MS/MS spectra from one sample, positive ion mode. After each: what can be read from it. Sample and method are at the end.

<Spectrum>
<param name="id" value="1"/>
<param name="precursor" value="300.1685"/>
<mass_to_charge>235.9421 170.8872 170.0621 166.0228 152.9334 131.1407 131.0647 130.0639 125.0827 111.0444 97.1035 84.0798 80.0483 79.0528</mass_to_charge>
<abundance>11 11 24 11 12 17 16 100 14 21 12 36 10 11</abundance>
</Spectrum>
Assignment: Low-mass fragments fit 111.0444 C6H7O2+, 84.0798 C5H10N+. Often a marker: 84.0798 (lysine or pipecolate immonium); isomers are possible. Observed at 3.1 min.

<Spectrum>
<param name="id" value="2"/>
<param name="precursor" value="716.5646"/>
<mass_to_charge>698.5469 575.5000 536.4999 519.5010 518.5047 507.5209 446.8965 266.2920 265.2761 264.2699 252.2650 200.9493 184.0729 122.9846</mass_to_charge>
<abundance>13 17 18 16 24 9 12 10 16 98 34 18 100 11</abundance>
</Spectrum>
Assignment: Neutral losses: C6H12O6 to 536.4999. Observed at 6.9 min.

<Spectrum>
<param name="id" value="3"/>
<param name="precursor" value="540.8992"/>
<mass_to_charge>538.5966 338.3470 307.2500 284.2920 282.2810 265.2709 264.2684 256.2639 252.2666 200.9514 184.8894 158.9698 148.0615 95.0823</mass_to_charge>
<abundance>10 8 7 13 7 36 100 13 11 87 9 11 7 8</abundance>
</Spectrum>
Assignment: Reads as inorganic or metal-containing ion. This scan alone may not settle the call. (p = 0.69). Observed at 6.7 min.

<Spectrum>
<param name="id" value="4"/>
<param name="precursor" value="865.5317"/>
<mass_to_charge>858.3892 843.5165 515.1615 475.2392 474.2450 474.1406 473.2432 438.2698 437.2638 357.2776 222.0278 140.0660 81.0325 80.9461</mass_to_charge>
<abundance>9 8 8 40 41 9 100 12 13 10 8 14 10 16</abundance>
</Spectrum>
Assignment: Not annotated. Observed at 6.0 min.

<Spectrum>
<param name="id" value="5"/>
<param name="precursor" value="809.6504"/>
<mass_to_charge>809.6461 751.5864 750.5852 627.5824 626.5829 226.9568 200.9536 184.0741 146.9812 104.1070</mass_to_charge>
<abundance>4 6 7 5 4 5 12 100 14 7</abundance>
<assignment>"precursor" "" "" "" "" "" "" "C5H15NO4P+" "" "C5H14NO+"</assignment>
</Spectrum>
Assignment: Ion C47H90N2O6P+, likely [M+H]+ of C47H89N2O6P; structure open. Class: Sphingolipids. (p = 0.79). Observed at 6.7 min.

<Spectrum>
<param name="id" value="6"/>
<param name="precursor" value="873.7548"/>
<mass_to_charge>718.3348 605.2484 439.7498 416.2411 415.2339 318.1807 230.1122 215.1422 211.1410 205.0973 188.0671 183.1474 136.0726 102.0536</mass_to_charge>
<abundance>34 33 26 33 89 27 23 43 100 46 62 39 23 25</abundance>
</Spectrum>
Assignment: Unassigned. Observed at 3.1 min.

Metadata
Mass spectrometer: maXis
Sample metadata: time: 72 h anaerobic incubation; medium: fecal culture medium with bile salts; extract: methanol; run type: medium control; method: polar C18 reverse phase, positive ESI, maXis Q-ToF; strain: Gardnerella vaginalis JCP8108
Project: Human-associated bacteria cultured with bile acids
